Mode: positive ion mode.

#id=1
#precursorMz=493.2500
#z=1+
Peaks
[84.0444:16] <C4H6NO+>, [86.0965:48] <C5H12N+>, [90.0550:21] <C3H8NO2+>, [116.0705:19] <C5H10NO2+>, [122.0600:22] <C7H8NO+>
[126.0551:20] <C6H8NO2+>, [132.1019:28] <C6H14NO2+>, [152.0706:16] <C8H10NO2+>, [161.0919:13] <C6H13N2O3+>, [167.0814:34] <C8H11N2O2+>
[179.0815:26] <C9H11N2O2+>, [192.0656:16] <C10H10NO3+>, [196.1452:13] <C10H18N3O+>, [197.1284:31] <C10H17N2O2+>, [213.1234:30] <C10H17N2O3+>
[221.1288:18] <C12H17N2O2+>, [235.1444:13] <C13H19N2O2+>, [239.1391:25] <C12H19N2O3+>, [250.1182:26] <C12H16N3O3+>, [265.1543:17] <C14H21N2O3+>
[278.1127:38], [281.1486:14] <C14H21N2O4+>, [290.1138:23], [308.1235:14], [313.1866:20] <C14H25N4O4+>
[314.1702:19] <C14H24N3O5+>, [324.1557:25] <C17H24O6+•>, [331.1961:13] <C14H27N4O5+>, [340.1858:13] <C16H26N3O5+>, [355.1979:13]
[392.1814:22] <C19H26N3O6+>, [404.1811:16] <C20H26N3O6+>, [409.2090:100] <C19H29N4O6+>, [421.2085:21], [439.2191:42] <C20H31N4O7+>
[457.2330:24]
//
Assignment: Ion C20H37N4O10+, likely [M+H]+ of C20H36N4O10; structure open. Class: Carboxylic acids and derivatives. This scan alone may not settle the call. RT = 1.1 min

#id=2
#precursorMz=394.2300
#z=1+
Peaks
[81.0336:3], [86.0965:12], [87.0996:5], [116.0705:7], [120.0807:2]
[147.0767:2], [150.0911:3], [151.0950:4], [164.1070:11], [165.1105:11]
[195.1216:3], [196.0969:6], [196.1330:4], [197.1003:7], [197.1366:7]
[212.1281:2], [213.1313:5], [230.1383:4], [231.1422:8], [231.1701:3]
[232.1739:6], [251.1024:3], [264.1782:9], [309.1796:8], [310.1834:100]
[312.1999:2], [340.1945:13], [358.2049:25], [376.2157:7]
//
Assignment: Fragments with one fitting formula: 164.1070 C10H14NO+, 116.0705 C5H10NO2+, 86.0965 C5H12N+. RT = 1.1 min

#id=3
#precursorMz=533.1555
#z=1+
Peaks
[76.0396:7] <C2H6NO2+>, [84.0445:6] <C4H6NO+>, [86.0965:10] <C5H12N+>, [116.0706:13] <C5H10NO2+>, [130.0499:19] <C5H8NO3+>
[131.0451:8] <C4H7N2O3+>, [138.0551:8] <C7H8NO2+>, [149.0380:6], [162.0221:8] <C5H8NO3S+>, [166.0499:11] <C8H8NO3+>
[170.0271:9] <C7H8NO2S+>, [177.0329:71], [179.0486:11], [196.0427:100] <C9H10NO2S+>, [198.0220:26] <C8H8NO3S+>
[210.0219:35] <C9H8NO3S+>, [219.1133:6] <C12H15N2O2+>, [224.0381:6] <C10H10NO3S+>, [229.1551:10] <C11H21N2O3+>, [230.1578:6] <C12H24NOS+>
[231.0435:12], [233.0588:11], [234.0218:8] <C11H8NO3S+>, [251.0483:27], [252.0321:7]
[262.0168:6] <C12H8NO4S+>, [288.0653:10], [299.0690:33] <C12H15N2O5S+>, [306.0743:8] <C10H16N3O6S+>, [309.0545:8] <C13H13N2O5S+>
[337.0482:12] <C14H13N2O6S+>, [354.0746:11] <C14H16N3O6S+>, [372.0862:7] <C14H18N3O7S+>, [408.0858:6] <C17H18N3O7S+>, [426.0969:11] <C17H20N3O8S+>
[449.2401:6]
//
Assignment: Ion C20H29N4O11S+, likely [M+H]+ of C20H28N4O11S; structure open. Class: Carboxylic acids and derivatives. RT = 1.1 min

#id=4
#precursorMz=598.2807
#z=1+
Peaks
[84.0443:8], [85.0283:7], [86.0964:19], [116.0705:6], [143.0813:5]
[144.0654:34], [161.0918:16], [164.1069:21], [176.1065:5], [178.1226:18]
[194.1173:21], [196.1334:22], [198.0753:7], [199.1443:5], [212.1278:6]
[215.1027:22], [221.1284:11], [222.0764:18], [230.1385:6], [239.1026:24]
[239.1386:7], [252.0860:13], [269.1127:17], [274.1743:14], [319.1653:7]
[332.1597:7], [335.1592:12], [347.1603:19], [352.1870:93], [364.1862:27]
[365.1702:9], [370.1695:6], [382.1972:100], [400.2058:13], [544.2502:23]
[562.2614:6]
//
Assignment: Precursor loses 3 H2O to 544.2502, C12H20O10 to 274.1743. Fragments with one fitting formula: 161.0918 C6H13N2O3+, 144.0654 C6H10NO3+, 143.0813 C6H11N2O2+, 116.0705 C5H10NO2+, 86.0964 C5H12N+, 85.0283 C4H5O2+, 84.0443 C4H6NO+. RT = 1.1 min

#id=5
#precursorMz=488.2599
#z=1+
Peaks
[81.0335:3], [86.0965:10] <C5H12N+>, [98.0600:9] <C5H8NO+>, [98.0964:5] <C6H12N+>, [111.0440:2]
[116.0706:15] <C5H10NO2+>, [126.0550:4] <C6H8NO2+>, [138.0547:4], [152.0706:6] <C8H10NO2+>, [164.1070:32] <C10H14NO+>
[166.1226:3], [183.1493:7] <C10H19N2O+>, [194.1175:43] <C11H16NO2+>, [195.1254:3], [211.1441:9] <C11H19N2O2+>
[212.1281:45] <C11H18NO3+>, [213.1234:70] <C10H17N2O3+>, [230.1387:88] <C11H20NO4+>, [239.1025:8] <C11H15N2O4+>, [248.1489:10] <C11H22NO5+>
[253.1174:5] <C12H17N2O4+>, [261.1594:73] <C15H21N2O2+>, [267.1339:4], [289.1541:21], [291.1696:47] <C16H23N2O3+>
[309.1801:79] <C16H25N2O4+>, [319.1646:10], [326.2070:10] <C16H28N3O4+>, [327.1906:5] <C16H27N2O5+>, [337.1756:15] <C17H25N2O5+>
[339.1554:10] <C16H23N2O6+>, [404.2180:100] <C21H30N3O5+>, [434.2286:47] <C22H32N3O6+>, [452.2390:89] <C22H34N3O7+>, [470.2495:12] <C22H36N3O8+>
[488.2637:9] <C22H38N3O9+ precursor>
//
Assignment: Ion C22H38N3O9+, likely [M+H]+ of C22H37N3O9; structure open. RT = 1.1 min.
Structure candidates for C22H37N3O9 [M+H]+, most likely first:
  CC(C)CC(NCC(=O)C(O)C(O)C(O)CO)C(=O)N1CCCC1C(=O)N1CCCC1C(=O)O (in silico) (9%)
  CCC(C)C(NCC(=O)C(O)C(O)C(O)CO)C(=O)N1CCCC1C(=O)N1CCCC1C(=O)O (in silico) (5%)
  other (86%)

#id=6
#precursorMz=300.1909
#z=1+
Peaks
[86.0965:16] <C5H12N+>, [116.0705:26] <C5H10NO2+>, [132.1018:4], [141.1021:49] <C7H13N2O+>, [157.1336:5] <C8H17N2O+>
[169.0971:36] <C8H13N2O2+>, [183.1492:4] <C10H19N2O+>, [185.1283:2], [187.1077:5] <C8H15N2O3+>, [229.1547:100] <C11H21N2O3+>
[300.1910:17] <C14H26N3O4+ precursor>
//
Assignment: [M+H]+ of C14H25N3O4; a weak lead is Ala-Pro-Ile, CCC(C)C(NC(=O)C1CCCN1C(=O)C(C)N)C(=O)O or something close to it. RT = 1.1 min.
Structure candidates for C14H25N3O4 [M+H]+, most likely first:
  Ala-Pro-Ile, CCC(C)C(NC(=O)C1CCCN1C(=O)C(C)N)C(=O)O (29%)
  Ala-Ile-Pro, CCC(C)C(NC(=O)C(C)N)C(=O)N1CCCC1C(=O)O (9%)
  Ala-Pro-Leu, CC(C)CC(NC(=O)C1CCCN1C(=O)C(C)N)C(=O)O (6%)
  Ala-Leu-Pro, CC(C)CC(NC(=O)C(C)N)C(=O)N1CCCC1C(=O)O (4%)
  other (52%)

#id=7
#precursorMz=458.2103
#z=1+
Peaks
[86.0965:6] <C5H12N+>, [87.0997:2], [116.0706:13] <C5H10NO2+>, [117.0740:3], [136.0757:3] <C8H10NO+>
[137.0793:1], [143.0314:1], [164.1071:1], [183.0740:8] <C6H12N2NaO3+>, [200.1283:1]
[209.0531:7] <C7H10N2NaO4+>, [213.1232:2] <C10H17N2O3+>, [229.1545:7] <C11H21N2O3+>, [230.1581:7], [237.0845:29] <C9H14N2NaO4+>
[261.1594:2] <C15H21N2O2+>, [279.1311:4] <C12H20N2NaO4+>, [280.1386:1], [281.1472:1], [294.1426:1]
[296.1574:36] <C12H23N3NaO4+>, [308.1571:9] <C13H23N3NaO4+>, [338.1682:38] <C14H25N3NaO5+>, [351.1515:1], [368.1805:1]
[374.1813:3] <C17H28NO8+>, [404.2175:1], [422.1898:6], [440.2036:1], [458.2108:100] <C18H33N3NaO9+ precursor>
//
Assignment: Ion formula probably C18H33N3NaO9+. RT = 1.1 min

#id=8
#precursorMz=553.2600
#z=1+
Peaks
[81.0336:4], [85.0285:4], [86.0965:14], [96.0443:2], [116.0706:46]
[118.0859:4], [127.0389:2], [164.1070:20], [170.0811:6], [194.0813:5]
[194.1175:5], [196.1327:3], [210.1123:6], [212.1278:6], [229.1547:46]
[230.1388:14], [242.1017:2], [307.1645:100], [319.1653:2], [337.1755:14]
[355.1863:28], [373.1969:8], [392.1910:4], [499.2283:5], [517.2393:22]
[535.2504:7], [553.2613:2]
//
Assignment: Precursor loses 2 H2O to 517.2393, C12H20O10 to 229.1547. Fragments with one fitting formula: 164.1070 C10H14NO+, 116.0706 C5H10NO2+, 86.0965 C5H12N+. RT = 1.1 min

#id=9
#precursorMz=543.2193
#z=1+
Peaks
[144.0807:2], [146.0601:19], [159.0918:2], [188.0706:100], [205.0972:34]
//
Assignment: Ranked ion formulas (unconfirmed): C24H35N2O12+ (score 0.26, explains 100%). RT = 1.1 min

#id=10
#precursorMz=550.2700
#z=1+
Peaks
[84.0444:46] <C4H6NO+>, [86.0965:33] <C5H12N+>, [96.0443:26] <C5H6NO+>, [129.0657:27] <C5H9N2O2+>, [132.1019:22] <C6H14NO2+>
[136.0755:19] <C8H10NO+>, [162.0553:20] <C9H8NO2+>, [179.0817:16] <C9H11N2O2+>, [192.0654:44] <C10H10NO3+>, [198.1125:22] <C10H16NO3+>
[207.0764:21] <C10H11N2O3+>, [209.0902:28], [219.0761:38] <C11H11N2O3+>, [220.0606:29] <C11H10NO4+>, [224.1041:22] <C12H16O4+•>
[237.0875:24] <C11H13N2O4+>, [240.0979:53] <C10H14N3O4+>, [243.1340:31] <C11H19N2O4+>, [244.1285:16] <C10H18N3O4+>, [253.1178:20] <C12H17N2O4+>
[270.1447:24] <C12H20N3O4+>, [321.1442:39], [322.1735:100], [335.1340:16] <C14H23O9+>, [348.1190:20]
[371.1924:20], [381.1750:17] <C16H29O10+>, [432.1769:43] <C21H26N3O7+>, [449.2025:26], [461.2041:23] <C22H29N4O7+>
[466.2292:64], [478.2310:22] <C22H32N5O7+>, [496.2395:35] <C22H34N5O8+>, [514.2471:20], [532.2623:23] <C22H38N5O10+>
[550.2690:16] <C22H40N5O11+ precursor>
//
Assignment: Ion formula probably C22H40N5O11+. This scan alone may not settle the call. RT = 1.1 min

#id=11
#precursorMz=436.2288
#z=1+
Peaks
[81.0336:7] <C5H5O+>, [84.0445:7] <C4H6NO+>, [86.0965:17] <C5H12N+>, [138.0548:4], [144.0655:30] <C6H10NO3+>
[161.0920:16] <C6H13N2O3+>, [164.1070:27] <C10H14NO+>, [178.1226:10] <C11H16NO+>, [192.1017:6] <C11H14NO2+>, [194.1175:17] <C11H16NO2+>
[196.1331:20] <C11H18NO2+>, [198.0759:8] <C9H12NO4+>, [209.1284:7] <C11H17N2O2+>, [212.1281:10] <C11H18NO3+>, [215.1028:19] <C9H15N2O4+>
[221.1284:8] <C12H17N2O2+>, [222.0762:20] <C11H12NO4+>, [230.1387:24] <C11H20NO4+>, [239.1026:24] <C11H15N2O4+>, [239.1384:6] <C12H19N2O3+>
[240.1231:4], [252.0865:9], [257.1494:6] <C12H21N2O4+>, [269.1127:12], [274.1757:12] <C12H24N3O4+>
[319.1650:5] <C17H23N2O4+>, [332.1598:4] <C17H22N3O4+>, [335.1597:12] <C17H23N2O5+>, [347.1602:13] <C18H23N2O5+>, [352.1868:100] <C17H26N3O5+>
[364.1866:17] <C18H26N3O5+>, [365.1710:5] <C18H25N2O6+>, [382.1973:68] <C18H28N3O6+>, [400.2079:21] <C18H30N3O7+>, [418.2190:4] <C18H32N3O8+>
[436.2239:5] <C18H34N3O9+ precursor>
//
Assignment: Ion C18H34N3O9+, likely [M+H]+ of C18H33N3O9; structure open. RT = 1.1 min

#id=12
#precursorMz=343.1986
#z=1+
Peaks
[81.0335:5] <C5H5O+>, [85.0285:4], [86.0965:22] <C5H12N+>, [87.0553:8] <C3H7N2O+>, [99.0804:5] <C6H11O+>
[100.0838:4], [110.0237:4] <C5H4NO2+>, [116.0708:3], [117.0910:44] <C6H13O2+>, [118.0943:31]
[125.0708:9] <C6H9N2O+>, [130.0863:3], [132.1022:4] <C6H14NO2+>, [150.0550:3], [163.0966:4]
[164.0992:3], [167.0816:5] <C8H11N2O2+>, [168.0660:3], [178.0500:3], [183.1495:3]
[184.1081:19] <C8H14N3O2+>, [195.0764:13] <C9H11N2O3+>, [196.0602:4], [212.1033:16] <C9H14N3O3+>, [220.1445:5] <C12H18N3O+>
[229.1547:77] <C11H21N2O3+>, [239.1389:63] <C12H19N2O3+>, [263.1387:4] <C14H19N2O3+>, [266.1498:10] <C13H20N3O3+>, [267.1335:56] <C13H19N2O4+>
[284.1602:5] <C13H22N3O4+>, [308.1597:13] <C15H22N3O4+>, [309.1438:100], [325.1867:17] <C15H25N4O4+>, [326.1706:33] <C15H24N3O5+>
[343.1978:16] <C15H27N4O5+ precursor>
//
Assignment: Ion formula probably C15H27N4O5+. RT = 1.1 min

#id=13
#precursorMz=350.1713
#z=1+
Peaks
[116.0706:100] <C5H10NO2+>, [136.0757:67] <C8H10NO+>, [207.1128:44] <C11H15N2O2+>, [235.1076:8] <C12H15N2O3+>
//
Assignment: Likely Ala-Tyr-Pro, CC(N)C(=O)NC(Cc1ccc(O)cc1)C(=O)N1CCCC1C(=O)O or a close isomer (C17H23N3O5, [M+H]+). Class: Carboxylic acids and derivatives. RT = 1.1 min.
Structure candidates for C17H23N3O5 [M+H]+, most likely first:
  Ala-Tyr-Pro, CC(N)C(=O)NC(Cc1ccc(O)cc1)C(=O)N1CCCC1C(=O)O (72%)
  other (28%)

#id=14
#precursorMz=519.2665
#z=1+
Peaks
[84.0445:15] <C4H6NO+>, [86.0965:62] <C5H12N+>, [96.0444:14] <C5H6NO+>, [97.0283:18] <C5H5O2+>, [116.0705:13] <C5H10NO2+>
[132.1018:85] <C6H14NO2+>, [164.1069:20] <C10H14NO+>, [181.0971:36] <C9H13N2O2+>, [192.0656:39] <C10H10NO3+>, [194.1178:14] <C11H16NO2+>
[209.0923:48] <C10H13N2O3+>, [209.1283:60] <C11H17N2O2+>, [210.0761:13] <C10H12NO4+>, [220.0608:21] <C11H10NO4+>, [229.1545:36] <C11H21N2O3+>
[230.1383:28] <C11H20NO4+>, [239.1389:22] <C12H19N2O3+>, [241.1546:21] <C12H21N2O3+>, [289.1178:14], [292.1649:31] <C15H22N3O3+>
[320.1602:81], [322.1753:17] <C16H24N3O4+>, [332.1592:18] <C14H24N2O7+•>, [340.1868:45] <C16H26N3O5+>, [350.1718:21] <C19H26O6+•>
[355.1866:30] <C17H27N2O6+>, [368.1819:12] <C17H26N3O6+>, [418.1975:19] <C21H28N3O6+>, [435.2239:91], [436.2091:13] <C21H30N3O7+>
[448.2079:37] <C22H30N3O7+>, [465.2335:28] <C22H33N4O7+>, [466.2189:28] <C22H32N3O8+>, [483.2446:100] <C22H35N4O8+>, [501.2546:40] <C22H37N4O9+>
[519.2643:13] <C22H39N4O10+ precursor>
//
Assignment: Ion C22H39N4O10+, likely [M+H]+ of C22H38N4O10; structure open. RT = 1.1 min

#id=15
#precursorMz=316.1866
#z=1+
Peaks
[86.0965:38] <C5H12N+>, [116.0706:39] <C5H10NO2+>, [130.0863:19] <C6H12NO2+>, [132.1019:9] <C6H14NO2+>, [157.0973:94] <C7H13N2O2+>
[173.1284:8] <C8H17N2O2+>, [183.1492:4], [185.0922:60] <C8H13N2O3+>, [201.1234:4] <C9H17N2O3+>, [203.1027:8] <C8H15N2O4+>
[213.0868:2], [217.1182:2], [229.1548:100] <C11H21N2O3+>, [298.1762:5] <C14H24N3O4+>, [316.1863:28] <C14H26N3O5+ precursor>
//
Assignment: Ion C14H26N3O5+, likely [M+H]+ of C14H25N3O5; structure open. RT = 1.1 min.
Structure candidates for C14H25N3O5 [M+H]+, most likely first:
  Ser-Pro-Ile, CCC(C)C(NC(=O)C1CCCN1C(=O)C(N)CO)C(=O)O (30%)
  Ser-Pro-Leu, CC(C)CC(NC(=O)C1CCCN1C(=O)C(N)CO)C(=O)O (21%)
  other (49%)

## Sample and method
Source: Zea mays, Bacillus subtilis
Instrument: Q-Exactive
Preparation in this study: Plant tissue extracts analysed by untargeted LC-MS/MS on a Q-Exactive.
Time: time point T4
Material: seed
Study: Corn Time Laps II
MassIVE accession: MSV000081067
